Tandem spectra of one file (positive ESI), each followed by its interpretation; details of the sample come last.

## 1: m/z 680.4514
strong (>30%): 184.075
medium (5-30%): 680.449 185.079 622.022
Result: Likely the lipid PS 28:0 (C34H66NO10P, [M+H]+). tR 8.3 min.

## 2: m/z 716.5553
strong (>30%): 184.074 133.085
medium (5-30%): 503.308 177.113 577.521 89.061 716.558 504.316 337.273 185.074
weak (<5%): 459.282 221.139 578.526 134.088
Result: Ion C40H79NO7P+, likely [M+H]+ of C40H78NO7P; structure open. This scan alone may not settle the call. tR 8.4 min.
Peak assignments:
337.273 C21H37O3+
577.521 C37H69O4+ (C3H10NO3P lost)
716.558 precursor

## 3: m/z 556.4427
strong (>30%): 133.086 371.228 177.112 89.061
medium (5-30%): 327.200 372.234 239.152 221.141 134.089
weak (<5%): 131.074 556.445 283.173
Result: Tentatively Octaethylene glycol monododecyl ether, CCCCCCCCCCCCOCCOCCOCCOCCOCCOCCOCCOCCO or a related isomer (C28H58O9, [M+NH4]+). tR 7.8 min.
Possible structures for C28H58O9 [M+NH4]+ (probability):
Octaethylene glycol monododecyl ether, CCCCCCCCCCCCOCCOCCOCCOCCOCCOCCOCCOCCO (0.66)
not listed (0.34)
Peak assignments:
89.061 C4H9O2+
133.086 C6H13O3+
177.112 C8H17O4+
221.141 C10H21O5+
327.200 C14H31O8+
371.228 C16H35O9+ (C12H27N lost)
556.445 precursor

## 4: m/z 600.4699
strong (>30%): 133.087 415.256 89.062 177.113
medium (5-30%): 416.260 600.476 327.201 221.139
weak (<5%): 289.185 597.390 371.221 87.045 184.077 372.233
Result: [M+NH4]+ of C30H62O10; probably Polidocanol, CCCCCCCCCCCCOCCOCCOCCOCCOCCOCCOCCOCCOCCO or a near isomer. Class: Organooxygen compounds. tR 7.7 min.
Possible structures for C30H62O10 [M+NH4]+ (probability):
Polidocanol, CCCCCCCCCCCCOCCOCCOCCOCCOCCOCCOCCOCCOCCO (0.73)
not listed (0.27)
Peak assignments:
87.045 C4H7O2+
133.087 C6H13O3+
177.113 C8H17O4+
221.139 C10H21O5+
327.201 C14H31O8+
415.256 C18H39O10+ (C12H27N lost)
600.476 precursor

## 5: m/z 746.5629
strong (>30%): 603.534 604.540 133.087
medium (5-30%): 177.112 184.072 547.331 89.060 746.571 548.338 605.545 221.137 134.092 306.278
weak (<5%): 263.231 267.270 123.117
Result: Best ion formula, uncertain: C37H80NO13+. tR 8.1 min.

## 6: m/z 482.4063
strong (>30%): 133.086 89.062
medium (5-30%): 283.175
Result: Ion C25H56NO7+, likely [M+NH4]+ of C25H52O7; structure open. Class: Organooxygen compounds. tR 8.2 min.
Possible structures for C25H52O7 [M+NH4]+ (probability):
CCCCCCCCCCCCCOCCOCCOCCOCCOCCOCCO (0.30)
CCCCCCCCCCCC(C)OCCOCCOCCOCCOCCOCCO (in silico) (0.04)
CC(C)CCCCCCCCCCOCCOCCOCCOCCOCCOCCO (0.03)
not listed (0.63)
Peak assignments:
283.175 C12H27O7+ (C13H29N lost)

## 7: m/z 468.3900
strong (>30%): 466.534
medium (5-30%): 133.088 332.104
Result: The ion is C24H54NO7+. This scan alone may not settle the call. Much of the strong signal is not assigned to this ion. tR 7.8 min.

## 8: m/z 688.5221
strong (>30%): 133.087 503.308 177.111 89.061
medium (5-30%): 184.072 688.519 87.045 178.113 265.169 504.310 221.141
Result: Ion C34H74NO12+, likely [M+NH4]+ of C34H70O12; structure open. tR 7.7 min.
Possible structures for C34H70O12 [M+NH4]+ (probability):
CCCCCCCCCCCCOCCOCCOCCOCCOCCOCCOCCOCCOCCOCCOCCO (0.36)
CCCCCCCCCCC(C)OCCOCCOCCOCCOCCOCCOCCOCCOCCOCCOCCO (in silico) (0.04)
not listed (0.60)
Peak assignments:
87.045 C4H7O2+
89.061 C4H9O2+
133.087 C6H13O3+
177.111 C8H17O4+
221.141 C10H21O5+
503.308 C22H47O12+ (C12H27N lost)
688.519 precursor

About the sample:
Source given for the study: food metagenome
Instrument: maXis
This injection: setting: solid material, frozen; extract: ethanol-water (19:1); material: Herring_raw; method: C18 reverse phase UHPLC, ESI positive, Bruker maXis impact HD
Dataset: GFOP - Food - Beverage - Data set 1
Repository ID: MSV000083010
